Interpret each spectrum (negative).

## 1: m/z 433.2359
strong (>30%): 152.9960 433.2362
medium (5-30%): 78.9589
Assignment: Tentatively the lipid LPA 18:2 (C21H39O7P, [M-H]-). (p = 0.85).
Assigned peaks: 433.2362: precursor; 152.9960: C3H6O5P-; 78.9589: O3P-

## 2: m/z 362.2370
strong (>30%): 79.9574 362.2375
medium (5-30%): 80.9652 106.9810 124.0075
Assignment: [M-H]- of C18H37NO4S; probably Tau-C16:0, CCCCCCCCCCCCCCCC(=O)NCCS(=O)(=O)O or a near isomer. Class: Fatty Acyls. (p = 0.81).
Chance of each structure for C18H37NO4S [M-H]-: Tau-C16:0, CCCCCCCCCCCCCCCC(=O)NCCS(=O)(=O)O: 0.81; other: 0.19
Assigned peaks: 362.2375: precursor; 124.0075: C2H6NO3S-; 106.9810: C2H3O3S-; 80.9652: HO3S-

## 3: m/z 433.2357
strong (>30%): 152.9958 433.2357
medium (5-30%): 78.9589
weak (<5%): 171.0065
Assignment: Likely the lipid LPA 18:2 (C21H39O7P, [M-H]-). (p = 0.72).
Assigned peaks: 433.2357: precursor; 171.0065: C3H8O6P-; 152.9958: C3H6O5P-; 78.9589: O3P-

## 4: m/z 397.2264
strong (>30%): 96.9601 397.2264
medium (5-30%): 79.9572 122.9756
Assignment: Tentatively 2-[2-(2-dodecoxyethoxy)ethoxy]ethyl hydrogen sulfate, CCCCCCCCCCCCOCCOCCOCCOS(=O)(=O)O or a related isomer (C18H38O7S, [M-H]-). Class: Organic sulfuric acids and derivatives. (p = 0.59).
Chance of each structure for C18H38O7S [M-H]-: 2-[2-(2-dodecoxyethoxy)ethoxy]ethyl hydrogen sulfate, CCCCCCCCCCCCOCCOCCOCCOS(=O)(=O)O: 0.59; other: 0.41
Assigned peaks: 397.2264: precursor; 122.9756: C2H3O4S-; 96.9601: HO4S-

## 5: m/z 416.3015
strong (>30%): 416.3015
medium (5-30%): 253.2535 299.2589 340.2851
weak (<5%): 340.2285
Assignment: Ion formula probably C22H42NO6-. (p = 0.65).
Assigned peaks: 416.3015: precursor; 340.2851: C20H38NO3- (loss of C2H4O3); 299.2589: C18H35O3- (loss of C4H7NO3); 253.2535: C17H33O- (loss of C5H9NO5)

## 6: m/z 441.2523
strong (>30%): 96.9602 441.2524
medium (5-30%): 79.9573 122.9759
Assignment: Tentatively CCCCCCCCCCCCOCCOCCOCCOCCOS(=O)(=O)O or a related isomer (C20H42O8S, [M-H]-). Class: Organic sulfuric acids and derivatives. (p = 0.59).
Chance of each structure for C20H42O8S [M-H]-: CCCCCCCCCCCCOCCOCCOCCOCCOS(=O)(=O)O: 0.59; other: 0.41
Assigned peaks: 441.2524: precursor; 122.9759: C2H3O4S-; 96.9602: HO4S-

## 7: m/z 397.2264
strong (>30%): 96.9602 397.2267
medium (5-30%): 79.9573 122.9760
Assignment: Tentatively 2-[2-(2-dodecoxyethoxy)ethoxy]ethyl hydrogen sulfate, CCCCCCCCCCCCOCCOCCOCCOS(=O)(=O)O or a related isomer (C18H38O7S, [M-H]-). Class: Organic sulfuric acids and derivatives. (p = 0.59).
Chance of each structure for C18H38O7S [M-H]-: 2-[2-(2-dodecoxyethoxy)ethoxy]ethyl hydrogen sulfate, CCCCCCCCCCCCOCCOCCOCCOS(=O)(=O)O: 0.59; other: 0.41
Assigned peaks: 397.2267: precursor; 122.9760: C2H3O4S-; 96.9602: HO4S-

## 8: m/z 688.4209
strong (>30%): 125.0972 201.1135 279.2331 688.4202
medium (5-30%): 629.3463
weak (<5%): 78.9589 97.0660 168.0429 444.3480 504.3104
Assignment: Ion formula probably C35H63NO10P-.
Assigned peaks: 688.4202: precursor; 629.3463: C32H54O10P- (loss of C3H9N); 504.3104: C25H47NO7P- (loss of C10H16O3); 444.3480: C28H46NO3-; 279.2331: C18H31O2-; 201.1135: C10H17O4-; 168.0429: C4H11NO4P-; 125.0972: C8H13O-; 97.0660: C6H9O-; 78.9589: O3P-

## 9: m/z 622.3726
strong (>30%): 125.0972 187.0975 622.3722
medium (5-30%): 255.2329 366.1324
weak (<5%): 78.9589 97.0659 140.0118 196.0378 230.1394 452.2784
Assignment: Tentatively the lipid PE 25:1;O2 (C30H58NO10P, [M-H]-). (p = 0.64).
Assigned peaks: 622.3722: precursor; 452.2784: C21H43NO7P- (loss of C9H14O3); 366.1324: C14H25NO8P-; 255.2329: C16H31O2-; 230.1394: C11H20NO4-; 196.0378: C5H11NO5P-; 187.0975: C9H15O4-; 140.0118: C2H7NO4P-; 125.0972: C8H13O-; 97.0659: C6H9O-; 78.9589: O3P-

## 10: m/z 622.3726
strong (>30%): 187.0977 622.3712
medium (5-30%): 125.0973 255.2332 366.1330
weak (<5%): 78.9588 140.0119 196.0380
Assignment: Tentatively the lipid PE 25:1;O2 (C30H58NO10P, [M-H]-). (p = 0.64).
Assigned peaks: 622.3712: precursor; 366.1330: C14H25NO8P-; 255.2332: C16H31O2-; 196.0380: C5H11NO5P-; 187.0977: C9H15O4-; 140.0119: C2H7NO4P-; 125.0973: C8H13O-; 78.9588: O3P-

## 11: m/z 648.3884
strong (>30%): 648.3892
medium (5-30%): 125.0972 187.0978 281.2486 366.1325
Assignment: Ion formula probably C32H59NO10P-. Class: Glycerophospholipids. (p = 0.89).
Assigned peaks: 648.3892: precursor; 366.1325: C14H25NO8P-; 281.2486: C18H33O2-; 187.0978: C9H15O4-; 125.0972: C8H13O-

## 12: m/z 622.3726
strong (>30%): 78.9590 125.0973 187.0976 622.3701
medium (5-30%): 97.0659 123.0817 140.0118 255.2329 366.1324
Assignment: Tentatively the lipid PE 25:1;O2 (C30H58NO10P, [M-H]-). (p = 0.64).
Assigned peaks: 622.3701: precursor; 366.1324: C14H25NO8P-; 255.2329: C16H31O2-; 187.0976: C9H15O4-; 140.0118: C2H7NO4P-; 125.0973: C8H13O-; 123.0817: C8H11O-; 97.0659: C6H9O-; 78.9590: O3P-

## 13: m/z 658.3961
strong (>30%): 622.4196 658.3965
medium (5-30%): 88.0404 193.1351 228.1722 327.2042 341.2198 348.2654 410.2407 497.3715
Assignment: Ion C32H57ClN5O7-, likely [M+Cl]- of C32H57N5O7; structure open. Class: Peptidomimetics. (p = 0.86).
Chance of each structure for C32H57N5O7 [M+Cl]-: emericellamide F, CCCCCCCCC(C)C1CC(=O)NCC(=O)NC(C(C)C)C(=O)NC(CC(C)C)C(=O)NC(C)C(=O)NC(C)C(=O)O1: 0.09; emericellamide E, CCCCCCCCCC1OC(=O)C(C)NC(=O)C(C)NC(=O)C(CC(C)C)NC(=O)C(C(C)C)NC(=O)CNC(=O)C1C: 0.08; other: 0.83
Assigned peaks: 658.3965: precursor; 622.4196: C32H56N5O7- (loss of HCl); 410.2407: C19H32N5O5-; 348.2654: C20H34N3O2-; 341.2198: C16H29N4O4-; 327.2042: C15H27N4O4-; 228.1722: C11H22N3O2-; 193.1351: C11H17N2O-; 88.0404: C3H6NO2-

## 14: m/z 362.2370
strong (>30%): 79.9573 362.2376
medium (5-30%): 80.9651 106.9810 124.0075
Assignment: [M-H]- of C18H37NO4S; probably Tau-C16:0, CCCCCCCCCCCCCCCC(=O)NCCS(=O)(=O)O or a near isomer. Class: Fatty Acyls. (p = 0.81).
Chance of each structure for C18H37NO4S [M-H]-: Tau-C16:0, CCCCCCCCCCCCCCCC(=O)NCCS(=O)(=O)O: 0.81; other: 0.19
Assigned peaks: 362.2376: precursor; 124.0075: C2H6NO3S-; 106.9810: C2H3O3S-; 80.9651: HO3S-

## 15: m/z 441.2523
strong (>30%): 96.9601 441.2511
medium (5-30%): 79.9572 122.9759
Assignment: Tentatively CCCCCCCCCCCCOCCOCCOCCOCCOS(=O)(=O)O or a related isomer (C20H42O8S, [M-H]-). Class: Organic sulfuric acids and derivatives. (p = 0.59).
Chance of each structure for C20H42O8S [M-H]-: CCCCCCCCCCCCOCCOCCOCCOCCOS(=O)(=O)O: 0.59; other: 0.41
Assigned peaks: 441.2511: precursor; 122.9759: C2H3O4S-; 96.9601: HO4S-

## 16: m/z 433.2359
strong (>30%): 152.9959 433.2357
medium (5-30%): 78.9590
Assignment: Tentatively the lipid LPA 18:2 (C21H39O7P, [M-H]-). (p = 0.85).
Assigned peaks: 433.2357: precursor; 152.9959: C3H6O5P-; 78.9590: O3P-

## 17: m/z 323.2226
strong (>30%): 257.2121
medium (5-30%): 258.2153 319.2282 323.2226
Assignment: Ion C19H31O4-, likely [M-H]- of C19H32O4; structure open. A better scan would help confirm this. (p = 0.81).
Chance of each structure for C19H32O4 [M-H]-: Protolichesterinic acid, C=C1C(=O)OC(CCCCCCCCCCCCC)C1C(=O)O: 0.24; 2-methylidene-3-[(Z)-tetradec-5-enyl]butanedioic acid, C=C(C(=O)O)C(CCCCC=CCCCCCCCC)C(=O)O: 0.05; other: 0.71
Assigned peaks: 323.2226: precursor; 257.2121: C15H29O3- (loss of C4H2O)

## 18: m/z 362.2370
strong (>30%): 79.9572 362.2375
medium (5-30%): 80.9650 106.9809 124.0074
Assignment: [M-H]- of C18H37NO4S; probably Tau-C16:0, CCCCCCCCCCCCCCCC(=O)NCCS(=O)(=O)O or a near isomer. Class: Fatty Acyls. (p = 0.81).
Chance of each structure for C18H37NO4S [M-H]-: Tau-C16:0, CCCCCCCCCCCCCCCC(=O)NCCS(=O)(=O)O: 0.81; other: 0.19
Assigned peaks: 362.2375: precursor; 124.0074: C2H6NO3S-; 106.9809: C2H3O3S-; 80.9650: HO3S-

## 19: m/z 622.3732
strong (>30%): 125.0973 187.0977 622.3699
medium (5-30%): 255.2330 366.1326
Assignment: Tentatively the lipid PE 25:1;O2 (C30H58NO10P, [M-H]-). (p = 0.63).
Assigned peaks: 622.3699: precursor; 366.1326: C14H25NO8P-; 255.2330: C16H31O2-; 187.0977: C9H15O4-; 125.0973: C8H13O-

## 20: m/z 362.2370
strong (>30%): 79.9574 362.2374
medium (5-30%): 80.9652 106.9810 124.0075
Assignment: [M-H]- of C18H37NO4S; probably Tau-C16:0, CCCCCCCCCCCCCCCC(=O)NCCS(=O)(=O)O or a near isomer. Class: Fatty Acyls. (p = 0.81).
Chance of each structure for C18H37NO4S [M-H]-: Tau-C16:0, CCCCCCCCCCCCCCCC(=O)NCCS(=O)(=O)O: 0.81; other: 0.19
Assigned peaks: 362.2374: precursor; 124.0075: C2H6NO3S-; 106.9810: C2H3O3S-; 80.9652: HO3S-

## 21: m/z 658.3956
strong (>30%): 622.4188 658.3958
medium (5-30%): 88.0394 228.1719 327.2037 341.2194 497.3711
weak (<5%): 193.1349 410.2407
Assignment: Ion C32H57ClN5O7-, likely [M+Cl]- of C32H57N5O7; structure open. Class: Peptidomimetics. (p = 0.86).
Chance of each structure for C32H57N5O7 [M+Cl]-: emericellamide F, CCCCCCCCC(C)C1CC(=O)NCC(=O)NC(C(C)C)C(=O)NC(CC(C)C)C(=O)NC(C)C(=O)NC(C)C(=O)O1: 0.09; emericellamide E, CCCCCCCCCC1OC(=O)C(C)NC(=O)C(C)NC(=O)C(CC(C)C)NC(=O)C(C(C)C)NC(=O)CNC(=O)C1C: 0.08; other: 0.83
Assigned peaks: 658.3958: precursor; 622.4188: C32H56N5O7- (loss of HCl); 497.3711: C26H49N4O5- (loss of C6H8ClNO2); 410.2407: C19H32N5O5-; 341.2194: C16H29N4O4-; 327.2037: C15H27N4O4-; 228.1719: C11H22N3O2-; 193.1349: C11H17N2O-

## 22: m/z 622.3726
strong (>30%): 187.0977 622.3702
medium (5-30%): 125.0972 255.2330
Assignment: Tentatively the lipid PE 25:1;O2 (C30H58NO10P, [M-H]-). (p = 0.63).
Assigned peaks: 622.3702: precursor; 255.2330: C16H31O2-; 187.0977: C9H15O4-; 125.0972: C8H13O-

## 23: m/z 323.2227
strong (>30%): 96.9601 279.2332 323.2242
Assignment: Ion C19H31O4-, likely [M-H]- of C19H32O4; structure open.

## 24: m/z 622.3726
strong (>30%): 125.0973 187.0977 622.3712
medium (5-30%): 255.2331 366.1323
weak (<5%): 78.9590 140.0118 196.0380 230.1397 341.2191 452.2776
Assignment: Tentatively the lipid PE 25:1;O2 (C30H58NO10P, [M-H]-). (p = 0.64).
Assigned peaks: 622.3712: precursor; 452.2776: C21H43NO7P- (loss of C9H14O3); 366.1323: C14H25NO8P-; 255.2331: C16H31O2-; 230.1397: C11H20NO4-; 196.0380: C5H11NO5P-; 187.0977: C9H15O4-; 140.0118: C2H7NO4P-; 125.0973: C8H13O-; 78.9590: O3P-

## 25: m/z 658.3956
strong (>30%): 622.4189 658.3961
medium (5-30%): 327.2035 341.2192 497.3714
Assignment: Ion C32H57ClN5O7-, likely [M+Cl]- of C32H57N5O7; structure open. Class: Peptidomimetics. (p = 0.82).
Assigned peaks: 658.3961: precursor; 622.4189: C32H56N5O7- (loss of HCl); 341.2192: C16H29N4O4-; 327.2035: C15H27N4O4-
